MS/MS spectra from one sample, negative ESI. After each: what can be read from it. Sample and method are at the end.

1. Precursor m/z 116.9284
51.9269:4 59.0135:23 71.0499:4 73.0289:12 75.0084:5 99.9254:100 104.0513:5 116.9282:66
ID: Formula: undetermined. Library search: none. Elutes at 2.6 min. Collision energy 35.

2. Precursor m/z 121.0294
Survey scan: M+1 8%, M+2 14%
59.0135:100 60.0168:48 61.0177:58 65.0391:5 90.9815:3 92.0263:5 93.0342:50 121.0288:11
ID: Likely formula C7H6O2 ([M-H]-, ion C7H5O2-). Elutes at 2.6 min. Collision energy 35.

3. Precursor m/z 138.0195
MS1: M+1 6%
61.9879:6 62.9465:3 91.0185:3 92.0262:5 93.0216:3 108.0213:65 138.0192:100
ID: Likely formula C6H5NO3 ([M-H]-, ion C6H4NO3-). Elutes at 2.6 min. Collision energy 35.

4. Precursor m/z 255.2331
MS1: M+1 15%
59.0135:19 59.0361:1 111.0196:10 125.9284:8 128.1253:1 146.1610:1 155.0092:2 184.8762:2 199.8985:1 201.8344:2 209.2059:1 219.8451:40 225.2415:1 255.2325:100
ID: Likely formula C16H32O2 ([M-H]-, ion C16H31O2-). Elutes at 2.6 min. Collision energy 35.

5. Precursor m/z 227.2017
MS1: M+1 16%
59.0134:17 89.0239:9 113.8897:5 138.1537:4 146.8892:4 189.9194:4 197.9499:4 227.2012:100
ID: Likely formula C14H28O2 ([M-H]-, ion C14H27O2-). Elutes at 2.6 min. Collision energy 35.

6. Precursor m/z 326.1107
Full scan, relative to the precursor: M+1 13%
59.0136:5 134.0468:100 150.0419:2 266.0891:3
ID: [M+CH3COO]- of C10H13N5O4, probably Adenosine, Nc1ncnc2c1ncn2C1OC(CO)C(O)C1O. Class: Purine nucleosides. Elutes at 2.6 min. Collision energy 35.
Peaks: m/z 134.0468 C5H4N5- deprotonated adenine | m/z 59.0136 C2H3O2-
Ranked candidates for C10H13N5O4 [M+CH3COO]-: Adenosine, Nc1ncnc2c1ncn2C1OC(CO)C(O)C1O 0.72 | not listed 0.28

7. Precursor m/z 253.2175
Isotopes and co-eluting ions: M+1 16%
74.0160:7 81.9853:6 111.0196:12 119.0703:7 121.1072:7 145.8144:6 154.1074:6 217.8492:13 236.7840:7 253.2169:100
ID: Tentative composition C16H29O2-. This scan alone may not settle the call. Elutes at 2.6 min. Collision energy 35.

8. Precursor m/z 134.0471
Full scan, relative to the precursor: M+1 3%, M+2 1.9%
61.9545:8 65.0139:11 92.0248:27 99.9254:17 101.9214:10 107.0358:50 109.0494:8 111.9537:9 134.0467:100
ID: [M-H]- of C5H5N5; best candidate, uncertain: Adenine, Nc1nc[nH]c2ncnc1-2. This scan alone may not settle the call. Elutes at 2.6 min. Collision energy 35.
Peaks: m/z 134.0467 C5H4N5- precursor | m/z 107.0358 C4H3N4- loss of HCN | m/z 92.0248 C4H2N3- loss of CH2N2 | m/z 65.0139 C3HN2- loss of C2H3N3
Ranked candidates for C5H5N5 [M-H]-: Adenine, Nc1nc[nH]c2ncnc1-2 0.52 | 1H-Pyrazolo[3,4-d]pyrimidin-4-amine, Nc1ncnc2[nH]ncc12 0.07 | not listed 0.41

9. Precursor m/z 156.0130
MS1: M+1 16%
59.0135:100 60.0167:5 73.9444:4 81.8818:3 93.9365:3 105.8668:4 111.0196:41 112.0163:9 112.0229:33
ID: Likely formula C5H4N2O4 ([M-H]-, ion C5H3N2O4-). What was isolated is the M+1 isotope of that ion. Elutes at 2.6 min. Collision energy 35.

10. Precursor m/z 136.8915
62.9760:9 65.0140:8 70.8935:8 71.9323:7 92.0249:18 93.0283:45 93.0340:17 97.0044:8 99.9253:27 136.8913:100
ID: Formula: undetermined. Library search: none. Elutes at 2.6 min. Collision energy 35.

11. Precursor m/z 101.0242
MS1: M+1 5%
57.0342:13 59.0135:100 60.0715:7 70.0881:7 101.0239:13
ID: Likely formula C4H6O3 ([M-H]-, ion C4H5O3-). This scan alone may not settle the call. Elutes at 2.6 min. Collision energy 35.
Peaks: m/z 101.0239 C4H5O3- precursor | m/z 59.0135 C2H3O2- loss of C2H2O | m/z 57.0342 C3H5O- loss of CO2
Ranked candidates for C4H6O3 [M-H]-: Acetic anhydride, CC(=O)OC(C)=O 0.22 | not listed 0.78

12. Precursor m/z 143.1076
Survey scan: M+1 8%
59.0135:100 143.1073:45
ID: Likely formula C8H16O2 ([M-H]-, ion C8H15O2-). Elutes at 2.6 min. Collision energy 35.
Peaks: m/z 143.1073 C8H15O2- precursor | m/z 59.0135 C2H3O2- loss of C6H12
Ranked candidates for C8H16O2 [M-H]-: Hexyl acetate, CCCCCCOC(C)=O 0.25 | not listed 0.75

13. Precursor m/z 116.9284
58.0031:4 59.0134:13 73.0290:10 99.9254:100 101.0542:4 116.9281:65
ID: Formula: undetermined. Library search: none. Elutes at 2.6 min. Collision energy 35.

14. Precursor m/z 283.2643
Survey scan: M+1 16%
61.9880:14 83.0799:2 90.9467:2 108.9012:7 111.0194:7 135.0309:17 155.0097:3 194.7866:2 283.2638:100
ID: Composition C18H35O2-; not identified further. Elutes at 2.6 min. Collision energy 35.

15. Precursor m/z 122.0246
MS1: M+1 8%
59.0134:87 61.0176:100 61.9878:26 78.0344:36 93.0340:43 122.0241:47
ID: Tentative composition C6H4NO2-. This scan alone may not settle the call. Elutes at 2.6 min. Collision energy 35.

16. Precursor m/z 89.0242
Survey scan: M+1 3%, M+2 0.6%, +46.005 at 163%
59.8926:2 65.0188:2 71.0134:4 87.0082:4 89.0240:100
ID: Tentative composition C3H5O3-. Elutes at 2.7 min. Collision energy 35.

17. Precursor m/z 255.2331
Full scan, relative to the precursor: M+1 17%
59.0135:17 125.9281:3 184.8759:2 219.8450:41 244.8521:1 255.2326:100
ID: Likely formula C16H32O2 ([M-H]-, ion C16H31O2-). Elutes at 2.7 min. Collision energy 35.

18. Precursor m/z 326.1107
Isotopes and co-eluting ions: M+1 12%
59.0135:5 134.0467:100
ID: [M+CH3COO]- of C10H13N5O4, probably Adenosine, Nc1ncnc2c1ncn2C1OC(CO)C(O)C1O. Class: Purine nucleosides. Elutes at 2.7 min. Collision energy 35.
Peaks: m/z 134.0467 C5H4N5- deprotonated adenine | m/z 59.0135 C2H3O2-
Ranked candidates for C10H13N5O4 [M+CH3COO]-: Adenosine, Nc1ncnc2c1ncn2C1OC(CO)C(O)C1O 0.72 | not listed 0.28

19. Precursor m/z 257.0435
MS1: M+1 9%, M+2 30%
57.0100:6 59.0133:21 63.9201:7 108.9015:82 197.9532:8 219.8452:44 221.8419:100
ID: Likely inorganic or metal-containing ion. Elutes at 2.7 min. Collision energy 35.

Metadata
Sample origin: Vibrio cholerae
Acquired on: Thermo Fusion Orbitrap
Genotype: wild type
Method: hilic neg
Material: bacterial cells
Strain: N16961 background
Run details: sample source: Bacterial origin
Title: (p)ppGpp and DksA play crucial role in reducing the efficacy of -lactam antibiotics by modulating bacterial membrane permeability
